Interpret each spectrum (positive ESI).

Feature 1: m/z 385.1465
93.0703;1% <C7H9+>,95.0858;1% <C7H11+>,97.0651;1% <C6H9O+>,109.0647;2% <C7H9O+>,127.0364;1% <C4H8NaO3+>,195.0625;10% <C8H12NaO4+ loss of C8H14O5>,213.0731;11% <C8H14NaO5+ loss of C8H12O4>,281.0989;10%,299.1094;8%,385.1461;100% <precursor>
What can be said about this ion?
Tentatively CC(O)CC(=O)OC(C)CC(=O)OC(C)CC(=O)OC(C)CC(=O)O (C16H26O9, [M+Na]+). Confidence 0.56. RT = 359 s.
Chance of each structure for C16H26O9 [M+Na]+: CC(O)CC(=O)OC(C)CC(=O)OC(C)CC(=O)OC(C)CC(=O)O 56% | none of these 44%

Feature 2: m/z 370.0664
81.0704;13% <C6H9+>,95.0860;13% <C7H11+>,109.1015;10%,121.0523;26% <C7H7NO+•>,124.0394;10% <C6H6NO2+>,138.0549;17% <C7H8NO2+>,139.0626;24% <C7H9NO2+•>,147.1166;13%,161.1322;11%,186.0218;100%
Annotation?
Tentatively COc1c(CS(=O)c2nc3ccc(OC(F)F)cc3[nH]2)[nH]ccc1=O (C15H13F2N3O4S, [M+H]+). Confidence 0.56. RT = 359 s.
Chance of each structure for C15H13F2N3O4S [M+H]+: COc1c(CS(=O)c2nc3ccc(OC(F)F)cc3[nH]2)[nH]ccc1=O 56% | COc1ccnc(CS(=O)c2nc3ccc(OC(F)F)cc3[nH]2)c1O (in silico) 3% | none of these 41%

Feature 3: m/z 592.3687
60.0815;15% <C3H10N+>,71.0135;3%,73.0290;4% <C3H5O2+>,85.0289;88% <C4H5O2+>,113.0235;4% <C5H5O3+>,141.0180;7% <C6H5O4+>,144.1017;4% <C7H14NO2+>,339.2516;3%,416.3364;20%,592.3683;100% <precursor>
What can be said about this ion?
Likely formula C29H53NO11 ([M+H]+, ion C29H54NO11+). Likely class: Fatty Acyls. Confidence 0.85. RT = 359 s.
Chance of each structure for C29H53NO11 [M+H]+: C[N+](C)(C)CC(CC(=O)[O-])OC(=O)CCCCCCCCCCCCCCCOC1OC(C(=O)O)C(O)C(O)C1O (in silico) 17% | none of these 83%

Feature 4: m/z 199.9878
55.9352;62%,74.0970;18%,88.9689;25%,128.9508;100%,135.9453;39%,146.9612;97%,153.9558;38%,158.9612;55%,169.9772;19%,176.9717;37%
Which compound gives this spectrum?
Reads as inorganic or metal-containing ion. Confidence 0.80. RT = 364 s

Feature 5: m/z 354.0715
53.0394;5% <C4H5+>,108.0446;4% <C6H6NO+>,110.0603;35% <C6H8NO+>,126.0550;51% <C6H8NO2+>,138.0548;32% <C7H8NO2+>,156.0653;9%,170.0268;30% <C7H8NO2S+ loss of C8H6F2N2O>,185.0519;14%,321.0918;4%,354.0713;100% <precursor>
What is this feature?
Tentatively 4'-O-Demethyl pantoprazole sulfide, COc1c(CSc2nc3ccc(OC(F)F)cc3[nH]2)[nH]ccc1=O (C15H13F2N3O3S, [M+H]+). Likely class: Benzimidazoles. Confidence 0.57. RT = 365 s.
Chance of each structure for C15H13F2N3O3S [M+H]+: 4'-O-Demethyl pantoprazole sulfide, COc1c(CSc2nc3ccc(OC(F)F)cc3[nH]2)[nH]ccc1=O 57% | none of these 43%

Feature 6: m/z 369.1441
81.0704;11% <C6H9+>,95.0859;12% <C7H11+>,106.0654;68% <C7H8N+>,109.1014;12% <C8H13+>,120.0809;26% <C8H10N+>,130.0651;31% <C9H8N+>,147.1167;12% <C11H15+>,158.0598;15% <C10H8NO+>,200.0703;20% <C12H10NO2+ loss of C8H11NO3>,369.1438;100% <precursor>
What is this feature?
Likely formula C20H20N2O5 ([M+H]+, ion C20H21N2O5+). Likely class: Carboxylic acids and derivatives. Confidence 0.80. RT = 365 s

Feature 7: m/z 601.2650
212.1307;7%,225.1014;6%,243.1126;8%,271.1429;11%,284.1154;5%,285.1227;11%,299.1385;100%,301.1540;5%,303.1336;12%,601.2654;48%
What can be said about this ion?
Ion formula C33H37N4O7+; adduct and structure open. RT = 366 s

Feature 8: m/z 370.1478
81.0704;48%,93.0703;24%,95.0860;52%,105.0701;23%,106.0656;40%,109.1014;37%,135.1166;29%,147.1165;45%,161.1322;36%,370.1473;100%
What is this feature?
Tentative composition C20H21N2O5+. What was isolated is the M+1 isotope of that ion. Confidence 0.90. RT = 366 s

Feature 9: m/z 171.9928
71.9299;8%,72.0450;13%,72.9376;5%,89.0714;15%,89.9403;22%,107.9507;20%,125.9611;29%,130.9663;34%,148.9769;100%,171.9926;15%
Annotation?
Reads as inorganic or metal-containing ion. Confidence 0.80. RT = 367 s

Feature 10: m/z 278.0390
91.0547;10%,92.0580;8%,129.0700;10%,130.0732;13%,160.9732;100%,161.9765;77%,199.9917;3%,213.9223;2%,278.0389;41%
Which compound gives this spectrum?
Reads as inorganic or metal-containing ion. Confidence 0.80. RT = 368 s

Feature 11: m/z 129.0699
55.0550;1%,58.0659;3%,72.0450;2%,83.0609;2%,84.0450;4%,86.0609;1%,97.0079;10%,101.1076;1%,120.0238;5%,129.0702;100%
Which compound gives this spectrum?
Unassigned. RT = 368 s

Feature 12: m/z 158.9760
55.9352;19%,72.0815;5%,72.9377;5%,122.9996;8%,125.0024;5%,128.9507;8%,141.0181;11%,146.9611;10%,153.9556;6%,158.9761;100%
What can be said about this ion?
Reads as inorganic or metal-containing ion. Confidence 0.80. RT = 368 s

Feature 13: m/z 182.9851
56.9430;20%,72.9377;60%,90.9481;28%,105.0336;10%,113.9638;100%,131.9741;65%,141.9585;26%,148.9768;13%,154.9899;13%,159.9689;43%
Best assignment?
Reads as inorganic or metal-containing ion. A better scan would help confirm this. Confidence 0.78. RT = 369 s

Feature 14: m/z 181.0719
55.0550;9% <C4H7+ loss of C3H2N4O2>,69.0705;6% <C5H9+ loss of C2N4O2>,83.0861;7%,107.0857;6%,116.9720;6%,121.1013;5%,124.0505;26% <C5H6N3O+ loss of C2H3NO>,142.0609;8% <C5H8N3O2+ loss of C2HN>,163.1479;12%,181.0718;100% <precursor>
What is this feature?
Likely formula C7H8N4O2 ([M+H]+, ion C7H9N4O2+). Confidence 0.84. RT = 370 s.
Chance of each structure for C7H8N4O2 [M+H]+: Theophylline, Cn1c(=O)c2[nH]cnc2n(C)c1=O 38% | Cn1c2ncnc-2c(O)n(C)c1=O 11% | Paraxanthine, Cn1c(O)nc2ncn(C)c2c1=O 8% | none of these 43%

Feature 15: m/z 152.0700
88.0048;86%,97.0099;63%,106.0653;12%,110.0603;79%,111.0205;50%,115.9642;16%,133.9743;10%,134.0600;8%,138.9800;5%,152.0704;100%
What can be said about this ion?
Ion formula C8H10NO2+; adduct and structure open. Much of the strong signal is not assigned to this ion. RT = 372 s

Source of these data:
Source: Homo sapiens
Mass spectrometer: Q Exactive Plus
Study design: Demo dataset from two patients with COVID-19, prepared for a feature-based molecular networking workshop.
Sample: clinical group: COVID-19
Project: R COV01 Demo Datasets Workshop GNPS FBMN Patients 17 and 18
MassIVE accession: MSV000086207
